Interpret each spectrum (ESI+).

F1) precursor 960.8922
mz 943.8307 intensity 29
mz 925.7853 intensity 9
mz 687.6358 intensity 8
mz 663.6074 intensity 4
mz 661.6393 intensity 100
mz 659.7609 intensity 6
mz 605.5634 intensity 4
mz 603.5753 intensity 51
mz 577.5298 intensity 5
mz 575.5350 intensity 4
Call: Tentative composition C61H118NO6+. Eluted at 1805 s.

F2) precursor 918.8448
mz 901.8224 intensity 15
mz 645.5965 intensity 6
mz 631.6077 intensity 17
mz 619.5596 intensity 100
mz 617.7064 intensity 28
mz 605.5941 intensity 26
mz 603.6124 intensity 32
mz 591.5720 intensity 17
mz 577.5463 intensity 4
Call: Tentative composition C58H112NO6+. Eluted at 1733 s.

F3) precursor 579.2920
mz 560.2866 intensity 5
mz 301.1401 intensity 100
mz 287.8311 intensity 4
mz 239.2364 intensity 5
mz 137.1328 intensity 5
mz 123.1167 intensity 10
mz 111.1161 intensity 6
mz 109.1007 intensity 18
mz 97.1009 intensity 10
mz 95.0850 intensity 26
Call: Tentative composition C32H44NaO8+. Eluted at 1985 s.
Assigned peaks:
  301.1401 C16H22NaO4+
  239.2364 C16H31O+
  137.1328 C10H17+
  123.1167 C9H15+
  111.1161 C8H15+
  109.1007 C8H13+
  97.1009 C7H13+
  95.0850 C7H11+

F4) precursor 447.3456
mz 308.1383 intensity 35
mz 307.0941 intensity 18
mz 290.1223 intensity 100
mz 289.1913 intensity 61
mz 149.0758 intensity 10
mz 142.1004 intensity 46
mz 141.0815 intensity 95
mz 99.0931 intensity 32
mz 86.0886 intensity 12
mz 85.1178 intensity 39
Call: Tentative composition C28H47O4+. This scan alone may not settle the call. Some main peaks are unassigned, so the spectrum may be mixed. Eluted at 1855 s.

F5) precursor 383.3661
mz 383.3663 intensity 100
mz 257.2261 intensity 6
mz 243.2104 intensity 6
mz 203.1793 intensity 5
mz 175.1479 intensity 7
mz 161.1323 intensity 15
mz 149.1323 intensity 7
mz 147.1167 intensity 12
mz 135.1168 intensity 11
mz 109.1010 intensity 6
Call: Composition C28H47+; not identified further. Likely class: Steroids and steroid derivatives. Eluted at 1765 s.
Assigned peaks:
  383.3663 C28H47+ (precursor)
  257.2261 C19H29+
  243.2104 C18H27+
  203.1793 C15H23+
  175.1479 C13H19+
  161.1323 C12H17+
  149.1323 C11H17+
  147.1167 C11H15+
  135.1168 C10H15+
  109.1010 C8H13+
Structure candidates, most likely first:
  Campesterol, CC(C)C(C)CCC(C)C1CCC2C3CC=C4CC(O)CCC4(C)C3CCC12C as [M+H-H2O]+ (0.30)
  6alpha-hydroxycampestanol, CC(C)C(C)CCC(C)C1CCC2C3CC(O)C4CC(O)CCC4(C)C3CCC12C as [M+H-2H2O]+ (0.04)
  something else (0.66)

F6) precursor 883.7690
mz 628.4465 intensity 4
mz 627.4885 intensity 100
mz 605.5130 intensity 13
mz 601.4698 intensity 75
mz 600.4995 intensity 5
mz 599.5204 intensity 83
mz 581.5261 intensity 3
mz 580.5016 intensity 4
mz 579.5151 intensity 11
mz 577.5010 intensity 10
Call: Composition C55H104NaO6+; not identified further. This scan alone may not settle the call. Eluted at 1717 s.

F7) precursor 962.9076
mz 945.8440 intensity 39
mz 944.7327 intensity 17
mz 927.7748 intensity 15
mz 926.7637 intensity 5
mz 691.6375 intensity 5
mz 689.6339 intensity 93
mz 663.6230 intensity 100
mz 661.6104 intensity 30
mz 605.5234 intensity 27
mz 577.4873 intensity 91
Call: Composition C61H120NO6+; not identified further. Eluted at 1868 s.

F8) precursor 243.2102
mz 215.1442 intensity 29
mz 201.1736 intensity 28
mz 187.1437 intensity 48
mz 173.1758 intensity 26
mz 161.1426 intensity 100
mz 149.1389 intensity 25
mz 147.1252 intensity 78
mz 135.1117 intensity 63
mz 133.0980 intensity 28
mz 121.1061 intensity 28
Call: Composition C18H27+; not identified further. This scan alone may not settle the call. Some main peaks are unassigned, so the spectrum may be mixed. Eluted at 1747 s.

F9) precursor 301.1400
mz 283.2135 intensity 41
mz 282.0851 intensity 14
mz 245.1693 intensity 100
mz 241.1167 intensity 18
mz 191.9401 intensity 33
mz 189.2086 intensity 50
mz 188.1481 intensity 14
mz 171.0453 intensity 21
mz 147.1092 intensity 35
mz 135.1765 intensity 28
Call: Tentative composition C16H22NaO4+. This scan alone may not settle the call. Eluted at 1755 s.

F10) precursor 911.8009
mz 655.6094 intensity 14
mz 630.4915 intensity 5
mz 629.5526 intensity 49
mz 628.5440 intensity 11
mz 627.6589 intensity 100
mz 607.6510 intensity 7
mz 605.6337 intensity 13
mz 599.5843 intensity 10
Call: Composition C57H108NaO6+; not identified further. This scan alone may not settle the call. Eluted at 1756 s.

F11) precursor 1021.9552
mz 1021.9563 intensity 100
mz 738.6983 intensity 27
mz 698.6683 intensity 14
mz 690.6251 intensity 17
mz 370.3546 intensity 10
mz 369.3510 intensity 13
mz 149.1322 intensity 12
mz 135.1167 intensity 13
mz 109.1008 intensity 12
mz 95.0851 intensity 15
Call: Tentative composition C72H123O2+. What was isolated is the M+2 isotope of that ion. Eluted at 1748 s.

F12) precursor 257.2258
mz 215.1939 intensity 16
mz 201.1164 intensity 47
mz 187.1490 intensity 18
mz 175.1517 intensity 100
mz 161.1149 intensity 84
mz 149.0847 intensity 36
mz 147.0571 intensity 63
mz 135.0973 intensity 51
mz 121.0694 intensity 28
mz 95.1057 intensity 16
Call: Composition C19H29+; not identified further. This scan alone may not settle the call. Some main peaks are unassigned, so the spectrum may be mixed. Eluted at 1748 s.

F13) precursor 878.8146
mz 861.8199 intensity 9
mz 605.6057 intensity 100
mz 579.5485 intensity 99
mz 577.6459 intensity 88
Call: Tentative composition C55H108NO6+. Eluted at 1721 s.

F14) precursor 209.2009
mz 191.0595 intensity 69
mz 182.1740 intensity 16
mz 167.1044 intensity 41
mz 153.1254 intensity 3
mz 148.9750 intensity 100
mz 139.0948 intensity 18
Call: Reads as siloxane background ion. This scan alone may not settle the call. Eluted at 1822 s.

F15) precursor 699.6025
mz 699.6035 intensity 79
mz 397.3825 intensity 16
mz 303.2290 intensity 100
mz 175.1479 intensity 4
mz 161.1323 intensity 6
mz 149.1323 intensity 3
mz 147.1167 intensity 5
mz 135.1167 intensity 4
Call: Likely SE 29:1/18:2, CCCCCC=CCC=CCCCCCCCC(=O)OC1CCC2(C)C(=CCC3C2CCC2(C)C(C(C)CCC(CC)C(C)C)CCC32)C1 or a close isomer (C47H80O2, [M+Na]+). Likely class: Steroids and steroid derivatives. Eluted at 1734 s.
Assigned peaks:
  699.6035 C47H80NaO2+ (precursor)
  397.3825 C29H49+
  303.2290 C18H32NaO2+
  161.1323 C12H17+
  147.1167 C11H15+
Structure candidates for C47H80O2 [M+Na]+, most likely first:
  SE 29:1/18:2, CCCCCC=CCC=CCCCCCCCC(=O)OC1CCC2(C)C(=CCC3C2CCC2(C)C(C(C)CCC(CC)C(C)C)CCC32)C1 (0.79)
  something else (0.21)

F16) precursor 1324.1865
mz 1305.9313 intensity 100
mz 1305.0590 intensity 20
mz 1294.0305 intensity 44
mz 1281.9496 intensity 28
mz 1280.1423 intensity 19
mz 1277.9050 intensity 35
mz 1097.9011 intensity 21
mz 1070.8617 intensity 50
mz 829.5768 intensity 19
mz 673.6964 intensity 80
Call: Tentative composition C90H156NaO4+. This ion alone may not settle the call. Eluted at 1745 s.

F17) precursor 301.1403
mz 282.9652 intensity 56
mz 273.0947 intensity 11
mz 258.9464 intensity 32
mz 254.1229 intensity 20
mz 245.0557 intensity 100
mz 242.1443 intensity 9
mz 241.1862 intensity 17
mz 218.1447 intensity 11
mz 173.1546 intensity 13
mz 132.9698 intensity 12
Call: Tentative composition C16H22NaO4+. This scan alone may not settle the call. Eluted at 2033 s.

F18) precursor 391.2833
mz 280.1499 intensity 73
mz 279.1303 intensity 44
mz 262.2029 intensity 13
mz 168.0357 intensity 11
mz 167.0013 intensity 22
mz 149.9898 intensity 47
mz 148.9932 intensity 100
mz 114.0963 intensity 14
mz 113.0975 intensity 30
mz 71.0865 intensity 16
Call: Tentative composition C24H39O4+. This scan alone may not settle the call. Some main peaks are unassigned, so the spectrum may be mixed. Eluted at 1854 s.

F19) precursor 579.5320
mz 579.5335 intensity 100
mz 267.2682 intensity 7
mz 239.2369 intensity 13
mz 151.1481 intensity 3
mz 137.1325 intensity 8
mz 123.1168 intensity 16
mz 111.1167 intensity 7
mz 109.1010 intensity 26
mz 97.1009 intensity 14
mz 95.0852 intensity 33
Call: Tentative composition C37H71O4+. Eluted at 1716 s.
Assigned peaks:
  579.5335 C37H71O4+ (precursor)
  267.2682 C18H35O+
  239.2369 C16H31O+
  151.1481 C11H19+
  137.1325 C10H17+
  123.1168 C9H15+
  111.1167 C8H15+
  109.1010 C8H13+
  97.1009 C7H13+
  95.0852 C7H11+

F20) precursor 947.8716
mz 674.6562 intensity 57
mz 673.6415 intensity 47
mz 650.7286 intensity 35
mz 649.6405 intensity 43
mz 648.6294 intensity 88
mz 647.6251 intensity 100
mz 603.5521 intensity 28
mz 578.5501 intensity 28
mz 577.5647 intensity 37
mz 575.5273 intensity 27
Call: Tentative composition C59H115N2O6+. This scan alone may not settle the call. Eluted at 1759 s.

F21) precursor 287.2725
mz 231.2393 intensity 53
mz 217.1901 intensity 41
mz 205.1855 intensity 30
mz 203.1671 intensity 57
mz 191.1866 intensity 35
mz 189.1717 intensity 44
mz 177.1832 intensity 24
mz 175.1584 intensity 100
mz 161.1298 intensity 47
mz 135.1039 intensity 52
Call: Composition C21H35+; not identified further. This scan alone may not settle the call. Some main peaks are unassigned, so the spectrum may be mixed. Eluted at 1749 s.

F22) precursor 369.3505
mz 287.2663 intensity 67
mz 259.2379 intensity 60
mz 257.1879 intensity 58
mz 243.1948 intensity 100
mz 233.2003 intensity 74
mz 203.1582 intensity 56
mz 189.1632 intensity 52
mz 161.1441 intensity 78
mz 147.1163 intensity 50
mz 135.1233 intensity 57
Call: Composition C27H45+; not identified further. This scan alone may not settle the call. Some main peaks are unassigned, so the spectrum may be mixed. Eluted at 1807 s.

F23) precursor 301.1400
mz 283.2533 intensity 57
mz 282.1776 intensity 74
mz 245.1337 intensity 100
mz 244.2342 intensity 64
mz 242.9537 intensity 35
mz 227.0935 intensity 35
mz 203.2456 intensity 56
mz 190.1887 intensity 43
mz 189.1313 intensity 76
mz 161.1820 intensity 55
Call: Tentative composition C16H22NaO4+. This scan alone may not settle the call. Some main peaks are unassigned, so the spectrum may be mixed. Eluted at 1732 s.

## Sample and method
Organism: Homo sapiens
Material: plasma
Method: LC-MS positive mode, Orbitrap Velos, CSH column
Extract: modified Folch chloroform/methanol
Data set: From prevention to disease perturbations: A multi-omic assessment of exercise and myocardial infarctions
